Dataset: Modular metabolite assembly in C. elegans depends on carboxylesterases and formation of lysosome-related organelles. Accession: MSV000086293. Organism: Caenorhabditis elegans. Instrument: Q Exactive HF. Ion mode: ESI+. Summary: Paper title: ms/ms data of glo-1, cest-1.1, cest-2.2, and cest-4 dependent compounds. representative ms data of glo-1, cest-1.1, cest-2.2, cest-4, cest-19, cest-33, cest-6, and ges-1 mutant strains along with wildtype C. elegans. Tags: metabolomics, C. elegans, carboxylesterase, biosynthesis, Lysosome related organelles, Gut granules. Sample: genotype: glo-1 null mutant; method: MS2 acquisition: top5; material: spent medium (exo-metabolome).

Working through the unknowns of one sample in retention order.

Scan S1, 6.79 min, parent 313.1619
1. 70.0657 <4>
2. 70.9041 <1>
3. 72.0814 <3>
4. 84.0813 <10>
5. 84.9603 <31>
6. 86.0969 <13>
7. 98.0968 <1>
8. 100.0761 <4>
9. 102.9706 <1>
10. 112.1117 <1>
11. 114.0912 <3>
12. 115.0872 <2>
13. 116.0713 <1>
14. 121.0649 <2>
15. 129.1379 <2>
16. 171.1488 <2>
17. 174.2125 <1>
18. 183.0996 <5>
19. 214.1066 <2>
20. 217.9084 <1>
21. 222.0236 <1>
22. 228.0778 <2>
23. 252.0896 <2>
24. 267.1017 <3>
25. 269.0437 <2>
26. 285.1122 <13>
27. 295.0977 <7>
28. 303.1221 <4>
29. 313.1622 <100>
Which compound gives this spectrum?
Low-mass fragments fit 121.0649 C8H9O+, 115.0872 C5H11N2O+, 100.0761 C5H10NO+, 86.0969 C5H12N+, 84.0813 C5H10N+, 72.0814 C4H10N+, 70.0657 C4H8N+. Possible markers: 86.0969 (leucine or isoleucine immonium), 84.0813 (lysine or pipecolate immonium). No confident formula. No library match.

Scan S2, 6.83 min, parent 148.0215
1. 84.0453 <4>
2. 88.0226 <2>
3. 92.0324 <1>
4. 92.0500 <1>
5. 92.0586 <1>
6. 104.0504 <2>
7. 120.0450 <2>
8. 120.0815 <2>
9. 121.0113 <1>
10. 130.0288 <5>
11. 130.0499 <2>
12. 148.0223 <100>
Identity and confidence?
Neutral losses: HCN to 121.0113. No confident formula. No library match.

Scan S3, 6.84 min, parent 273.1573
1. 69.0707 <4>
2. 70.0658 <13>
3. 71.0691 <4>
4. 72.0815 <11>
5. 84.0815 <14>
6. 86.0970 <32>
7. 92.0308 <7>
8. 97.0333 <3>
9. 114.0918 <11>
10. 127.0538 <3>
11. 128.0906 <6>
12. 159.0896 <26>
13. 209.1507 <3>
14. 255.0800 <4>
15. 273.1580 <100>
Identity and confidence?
Low-mass fragments fit 114.0918 C6H12NO+, 86.0970 C5H12N+, 84.0815 C5H10N+, 72.0815 C4H10N+, 70.0658 C4H8N+. Possible markers: 86.0970 (leucine or isoleucine immonium), 84.0815 (lysine or pipecolate immonium), 70.0658 (proline immonium). No confident formula. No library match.

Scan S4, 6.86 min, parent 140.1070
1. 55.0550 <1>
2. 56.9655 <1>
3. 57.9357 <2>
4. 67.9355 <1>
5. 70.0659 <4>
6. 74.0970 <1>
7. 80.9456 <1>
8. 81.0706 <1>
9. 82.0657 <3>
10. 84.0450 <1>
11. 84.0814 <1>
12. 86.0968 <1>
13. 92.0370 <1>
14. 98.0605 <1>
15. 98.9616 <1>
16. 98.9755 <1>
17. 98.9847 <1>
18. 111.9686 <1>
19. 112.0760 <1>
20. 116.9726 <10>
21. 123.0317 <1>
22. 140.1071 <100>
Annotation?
C8H14NO+; most likely C8H13NO as [M+H]+. No structure assigned.

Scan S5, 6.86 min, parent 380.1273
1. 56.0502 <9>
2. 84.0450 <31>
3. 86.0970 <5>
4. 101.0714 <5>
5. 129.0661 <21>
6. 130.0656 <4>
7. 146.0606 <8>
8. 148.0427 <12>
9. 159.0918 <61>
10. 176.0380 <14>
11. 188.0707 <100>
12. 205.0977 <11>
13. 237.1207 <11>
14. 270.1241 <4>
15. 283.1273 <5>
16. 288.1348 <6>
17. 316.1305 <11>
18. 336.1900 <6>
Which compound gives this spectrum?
C17H22N3O5S+; most likely C17H21N3O5S as [M+H]+. No structure assigned. Class: Carboxylic acids and derivatives.
Assigned peaks: 56.0502 C3H6N+; 84.0450 C4H6NO+; 86.0970 C5H12N+; 101.0714 C4H9N2O+; 129.0661 C5H9N2O2+; 130.0656 C9H8N+; 146.0606 C9H8NO+; 148.0427 C5H10NO2S+; 159.0918 C10H11N2+; 176.0380 C6H10NO3S+; 188.0707 C11H10NO2+; 205.0977 C11H13N2O2+; 270.1241 C15H16N3O2+; 288.1348 C15H18N3O3+ (loss of C2H4O2S); 316.1305 C16H18N3O4+ (loss of CH4OS)

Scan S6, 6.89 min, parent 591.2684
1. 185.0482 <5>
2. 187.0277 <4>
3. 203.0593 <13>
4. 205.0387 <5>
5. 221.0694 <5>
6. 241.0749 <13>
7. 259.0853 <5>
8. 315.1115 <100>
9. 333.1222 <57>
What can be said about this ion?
Candidate ion formulas, none certain: C31H40N2NaO8+ 0.09. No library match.

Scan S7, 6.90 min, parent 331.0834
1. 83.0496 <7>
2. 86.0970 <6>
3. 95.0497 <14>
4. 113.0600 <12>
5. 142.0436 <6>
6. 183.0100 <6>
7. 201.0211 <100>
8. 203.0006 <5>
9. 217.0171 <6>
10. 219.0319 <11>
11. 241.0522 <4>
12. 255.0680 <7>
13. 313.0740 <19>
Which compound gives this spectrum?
Neutral losses: H2O to 313.0740. Low-mass fragments fit 113.0600 C6H9O2+, 95.0497 C6H7O+, 86.0970 C5H12N+, 83.0496 C5H7O+. No confident formula. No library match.

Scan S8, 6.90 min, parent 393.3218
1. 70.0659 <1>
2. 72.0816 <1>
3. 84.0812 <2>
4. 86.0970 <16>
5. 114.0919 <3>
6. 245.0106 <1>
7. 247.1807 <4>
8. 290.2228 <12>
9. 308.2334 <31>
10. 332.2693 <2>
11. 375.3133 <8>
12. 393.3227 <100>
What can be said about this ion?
Neutral losses: H2O to 375.3133. Low-mass fragments fit 114.0919 C6H12NO+, 86.0970 C5H12N+, 84.0812 C5H10N+. Possible markers: 86.0970 (leucine or isoleucine immonium). No confident formula. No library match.
